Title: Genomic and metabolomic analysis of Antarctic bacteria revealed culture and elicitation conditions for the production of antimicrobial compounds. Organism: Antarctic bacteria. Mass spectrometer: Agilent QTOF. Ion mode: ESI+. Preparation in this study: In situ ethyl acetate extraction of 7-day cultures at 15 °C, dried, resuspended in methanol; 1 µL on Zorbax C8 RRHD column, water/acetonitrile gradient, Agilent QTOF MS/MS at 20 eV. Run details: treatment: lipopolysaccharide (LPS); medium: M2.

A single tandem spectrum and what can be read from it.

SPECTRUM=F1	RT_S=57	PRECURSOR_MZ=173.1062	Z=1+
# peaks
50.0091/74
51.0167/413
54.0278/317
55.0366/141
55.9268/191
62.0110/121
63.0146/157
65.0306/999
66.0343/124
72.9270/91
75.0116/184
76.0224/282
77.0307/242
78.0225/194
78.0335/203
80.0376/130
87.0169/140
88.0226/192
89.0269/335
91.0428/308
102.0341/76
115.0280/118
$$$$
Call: Ion formula probably C11H13N2+. This scan alone may not settle the call. Much of the strong signal is not assigned to this ion.
